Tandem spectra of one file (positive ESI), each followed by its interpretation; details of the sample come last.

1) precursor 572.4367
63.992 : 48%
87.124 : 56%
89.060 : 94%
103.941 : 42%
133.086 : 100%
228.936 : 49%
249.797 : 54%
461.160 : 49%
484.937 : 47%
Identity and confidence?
Tentative composition C28H62NO10+. Much of the strong signal is not assigned to this ion. The spectrum may be mixed. Retention 5.3 min. Collision energy 23.

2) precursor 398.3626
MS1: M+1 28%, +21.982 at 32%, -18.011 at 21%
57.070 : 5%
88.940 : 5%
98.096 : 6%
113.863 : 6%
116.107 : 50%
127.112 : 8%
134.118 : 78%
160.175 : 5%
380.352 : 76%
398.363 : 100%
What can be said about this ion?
Tentatively the lipid FA 18:1 amide of diisopropanolamine (C24H47NO3, [M+H]+). Retention 5.3 min. Collision energy 23.
Fragment ions: 398.363: C24H48NO3+ precursor | 380.352: C24H46NO2+ (loss of H2O) | 134.118: C6H16NO2+ | 127.112: C8H15O+ | 116.107: C6H14NO+ | 98.096: C6H12N+ | 57.070: C4H9+

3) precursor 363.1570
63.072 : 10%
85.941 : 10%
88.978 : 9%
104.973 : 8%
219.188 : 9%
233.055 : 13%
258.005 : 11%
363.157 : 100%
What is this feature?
Tentative composition C21H24NaO4+. Another ion of the same compound would help confirm this. The spectrum may be mixed. Retention 5.3 min. Collision energy 23.

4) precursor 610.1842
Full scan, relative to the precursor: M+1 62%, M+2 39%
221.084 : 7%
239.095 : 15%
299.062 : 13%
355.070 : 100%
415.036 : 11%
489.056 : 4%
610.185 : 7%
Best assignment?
Likely siloxane background ion. Retention 5.3 min. Collision energy 23.

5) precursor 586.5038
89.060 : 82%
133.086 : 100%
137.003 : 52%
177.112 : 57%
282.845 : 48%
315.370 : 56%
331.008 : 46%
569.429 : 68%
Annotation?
Ion formula C34H68NO6+; adduct and structure open. This scan alone may not settle the call. Much of the strong signal is not assigned to this ion. Retention 5.3 min. Collision energy 23.

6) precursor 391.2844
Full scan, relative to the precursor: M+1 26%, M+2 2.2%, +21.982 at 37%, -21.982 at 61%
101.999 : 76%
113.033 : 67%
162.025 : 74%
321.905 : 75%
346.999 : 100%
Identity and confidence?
Ion formula C24H39O4+; adduct and structure open. This scan alone may not settle the call. Much of the strong signal is not assigned to this ion. Retention 5.3 min. Collision energy 23.

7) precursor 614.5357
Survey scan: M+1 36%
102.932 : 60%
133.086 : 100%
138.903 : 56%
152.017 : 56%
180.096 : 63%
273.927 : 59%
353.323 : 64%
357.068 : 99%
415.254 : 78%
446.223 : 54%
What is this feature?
Ion formula C36H72NO6+; adduct and structure open. This scan alone may not settle the call. Much of the strong signal is not assigned to this ion. Retention 5.3 min. Collision energy 23.

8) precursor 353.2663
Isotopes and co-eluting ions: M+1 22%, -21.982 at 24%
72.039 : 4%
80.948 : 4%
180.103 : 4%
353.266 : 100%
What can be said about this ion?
Likely siloxane background ion. This scan alone may not settle the call. Retention 5.3 min. Collision energy 23.

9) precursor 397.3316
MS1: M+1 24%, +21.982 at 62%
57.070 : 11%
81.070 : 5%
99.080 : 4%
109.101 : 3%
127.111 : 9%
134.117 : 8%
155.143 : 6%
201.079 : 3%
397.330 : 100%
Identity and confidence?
Tentative composition C24H45O4+. Retention 5.3 min. Collision energy 23.
Fragment ions: 397.330: C24H45O4+ precursor | 155.143: C10H19O+ | 127.111: C8H15O+ | 109.101: C8H13+ | 99.080: C6H11O+ | 81.070: C6H9+ | 57.070: C4H9+

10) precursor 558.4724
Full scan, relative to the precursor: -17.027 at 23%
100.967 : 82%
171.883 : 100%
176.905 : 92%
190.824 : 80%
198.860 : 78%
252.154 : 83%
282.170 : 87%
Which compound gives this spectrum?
Ion formula C32H64NO6+; adduct and structure open. This scan alone may not settle the call. Much of the strong signal is not assigned to this ion. Retention 5.3 min. Collision energy 23.

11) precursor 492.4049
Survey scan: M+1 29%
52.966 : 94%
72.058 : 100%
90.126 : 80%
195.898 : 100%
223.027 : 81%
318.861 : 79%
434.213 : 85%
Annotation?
Tentative composition C30H54NO4+. This scan alone may not settle the call. Much of the strong signal is not assigned to this ion. Retention 5.3 min. Collision energy 23.

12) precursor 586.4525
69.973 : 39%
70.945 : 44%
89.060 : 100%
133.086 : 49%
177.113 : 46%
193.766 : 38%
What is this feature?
Tentative composition C29H64NO10+. The spectrum may be mixed. Retention 5.3 min. Collision energy 23.
Fragment ions: 177.113: C8H17O4+ | 133.086: C6H13O3+ | 89.060: C4H9O2+

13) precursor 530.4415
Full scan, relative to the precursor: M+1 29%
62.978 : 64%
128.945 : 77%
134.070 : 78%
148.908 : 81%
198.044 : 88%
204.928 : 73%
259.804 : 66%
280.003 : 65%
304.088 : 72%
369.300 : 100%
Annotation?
Tentative composition C30H60NO6+. This scan alone may not settle the call. Much of the strong signal is not assigned to this ion. Retention 5.3 min. Collision energy 23.

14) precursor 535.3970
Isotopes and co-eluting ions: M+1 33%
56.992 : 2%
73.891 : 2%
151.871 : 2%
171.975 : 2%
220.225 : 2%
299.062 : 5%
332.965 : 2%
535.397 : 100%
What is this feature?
Tentative composition C30H56NaO6+. Another ion of the same compound would help confirm this. Retention 5.3 min. Collision energy 23.

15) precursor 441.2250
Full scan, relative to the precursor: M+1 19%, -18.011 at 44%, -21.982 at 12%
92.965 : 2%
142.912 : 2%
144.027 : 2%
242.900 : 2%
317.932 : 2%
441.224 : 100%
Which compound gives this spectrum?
Tentative composition C24H34NaO6+. Another ion of the same compound would help confirm this. Retention 5.3 min. Collision energy 23.

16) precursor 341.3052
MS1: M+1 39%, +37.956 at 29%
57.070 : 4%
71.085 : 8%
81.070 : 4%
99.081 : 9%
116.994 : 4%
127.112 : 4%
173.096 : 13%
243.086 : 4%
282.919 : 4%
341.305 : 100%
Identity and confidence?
Ion formula C21H41O3+; adduct and structure open. Retention 5.3 min. Collision energy 23.
Fragment ions: 341.305: C21H41O3+ precursor | 127.112: C8H15O+ | 99.081: C6H11O+ | 81.070: C6H9+ | 71.085: C5H11+ | 57.070: C4H9+

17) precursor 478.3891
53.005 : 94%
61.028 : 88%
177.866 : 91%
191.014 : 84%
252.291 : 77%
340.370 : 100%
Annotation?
Tentative composition C29H52NO4+. The spectrum may be mixed. Retention 5.3 min. Collision energy 23.

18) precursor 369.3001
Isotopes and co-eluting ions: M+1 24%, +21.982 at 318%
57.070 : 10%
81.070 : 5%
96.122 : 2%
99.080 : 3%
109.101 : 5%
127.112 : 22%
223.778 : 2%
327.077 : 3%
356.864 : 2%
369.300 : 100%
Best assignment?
Tentative composition C22H41O4+. Retention 5.3 min. Collision energy 23.
Fragment ions: 369.300: C22H41O4+ precursor | 127.112: C8H15O+ | 109.101: C8H13+ | 99.080: C6H11O+ | 81.070: C6H9+ | 57.070: C4H9+

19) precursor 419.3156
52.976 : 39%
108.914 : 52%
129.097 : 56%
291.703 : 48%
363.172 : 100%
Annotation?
Tentative composition C26H43O4+. This scan alone may not settle the call. Much of the strong signal is not assigned to this ion. The spectrum may be mixed. Retention 5.3 min. Collision energy 23.

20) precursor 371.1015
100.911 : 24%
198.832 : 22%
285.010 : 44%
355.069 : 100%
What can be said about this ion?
Likely siloxane background ion. This scan alone may not settle the call. Retention 5.3 min. Collision energy 23.

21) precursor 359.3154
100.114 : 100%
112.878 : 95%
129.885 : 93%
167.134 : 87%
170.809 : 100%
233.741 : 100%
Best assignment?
Ion formula C21H43O4+; adduct and structure open. Another ion of the same compound would help confirm this. Much of the strong signal is not assigned to this ion. The spectrum may be mixed. Retention 5.3 min. Collision energy 23.

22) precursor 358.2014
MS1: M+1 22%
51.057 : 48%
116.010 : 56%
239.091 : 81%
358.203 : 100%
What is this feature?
Tentative composition C21H28NO4+. This scan alone may not settle the call. Retention 5.4 min. Collision energy 23.

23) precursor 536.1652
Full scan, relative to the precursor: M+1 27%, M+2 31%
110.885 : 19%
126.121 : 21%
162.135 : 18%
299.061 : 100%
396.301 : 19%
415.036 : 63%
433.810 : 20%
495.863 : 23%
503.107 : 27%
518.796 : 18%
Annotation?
Likely siloxane background ion. This scan alone may not settle the call. Retention 5.4 min. Collision energy 23.

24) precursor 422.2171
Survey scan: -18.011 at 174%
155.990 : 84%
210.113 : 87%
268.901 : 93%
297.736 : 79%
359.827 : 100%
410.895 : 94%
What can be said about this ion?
Tentative composition C22H32NO7+. Another ion of the same compound would help confirm this. Much of the strong signal is not assigned to this ion. Retention 5.4 min. Collision energy 23.

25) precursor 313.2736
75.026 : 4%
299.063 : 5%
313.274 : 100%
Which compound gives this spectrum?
Ion formula C19H37O3+; adduct and structure open. This scan alone may not settle the call. Retention 5.4 min. Collision energy 23.

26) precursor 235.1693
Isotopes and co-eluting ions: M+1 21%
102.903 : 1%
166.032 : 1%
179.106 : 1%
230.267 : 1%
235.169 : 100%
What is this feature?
Tentative composition C15H23O2+. Retention 5.4 min. Collision energy 23.

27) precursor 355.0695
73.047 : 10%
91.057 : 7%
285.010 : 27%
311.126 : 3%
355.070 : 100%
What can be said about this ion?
Likely siloxane background ion. Retention 5.4 min. Collision energy 23.

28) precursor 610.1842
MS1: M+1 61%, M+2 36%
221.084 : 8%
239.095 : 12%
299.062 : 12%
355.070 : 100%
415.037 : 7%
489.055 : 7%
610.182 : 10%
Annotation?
Likely siloxane background ion. Retention 5.4 min. Collision energy 23.

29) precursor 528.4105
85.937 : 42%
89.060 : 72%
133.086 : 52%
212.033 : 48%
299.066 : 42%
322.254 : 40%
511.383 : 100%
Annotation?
Tentative composition C26H58NO9+. Retention 5.5 min. Collision energy 23.
Fragment ions: 511.383: C26H55O9+ (loss of NH3) | 133.086: C6H13O3+ | 89.060: C4H9O2+
Ranked candidates for C26H54O9 [M+NH4]+: CCCCCCCCCCOCCOCCOCCOCCOCCOCCOCCOCCO 0.39 | none of these 0.61

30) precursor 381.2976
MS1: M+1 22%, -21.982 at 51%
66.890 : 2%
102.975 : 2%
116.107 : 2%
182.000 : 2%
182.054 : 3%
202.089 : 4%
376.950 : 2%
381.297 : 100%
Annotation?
Tentative composition C21H42NaO4+. Another ion of the same compound would help confirm this. Retention 5.5 min. Collision energy 23.

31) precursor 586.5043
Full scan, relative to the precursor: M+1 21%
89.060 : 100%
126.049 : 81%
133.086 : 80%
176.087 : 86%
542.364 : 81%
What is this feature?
Ion formula C34H68NO6+; adduct and structure open. This scan alone may not settle the call. Much of the strong signal is not assigned to this ion. Retention 5.5 min. Collision energy 23.

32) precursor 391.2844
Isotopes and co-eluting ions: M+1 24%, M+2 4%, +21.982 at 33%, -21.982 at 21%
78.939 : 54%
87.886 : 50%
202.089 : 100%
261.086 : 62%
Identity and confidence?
Tentative composition C24H39O4+. This scan alone may not settle the call. Much of the strong signal is not assigned to this ion. Retention 5.5 min. Collision energy 23.

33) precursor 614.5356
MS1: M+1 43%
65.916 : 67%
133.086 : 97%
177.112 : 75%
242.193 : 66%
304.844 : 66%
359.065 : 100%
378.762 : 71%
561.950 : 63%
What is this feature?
Ion formula C36H72NO6+; adduct and structure open. This scan alone may not settle the call. Much of the strong signal is not assigned to this ion. Retention 5.5 min. Collision energy 23.

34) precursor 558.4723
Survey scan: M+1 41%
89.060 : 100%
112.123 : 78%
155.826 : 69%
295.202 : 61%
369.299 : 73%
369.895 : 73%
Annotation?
Ion formula C32H64NO6+; adduct and structure open. This scan alone may not settle the call. Retention 5.5 min. Collision energy 23.

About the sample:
Species: Homo sapiens
Acquired on: Thermo Orbitrap Exploris 240
Treatment: HCMV infection (TB40/E-GFP)
Time: 48 hours post infection
Material: cultured fibroblast cells
Strain: HFF-hTERT fibroblasts
Run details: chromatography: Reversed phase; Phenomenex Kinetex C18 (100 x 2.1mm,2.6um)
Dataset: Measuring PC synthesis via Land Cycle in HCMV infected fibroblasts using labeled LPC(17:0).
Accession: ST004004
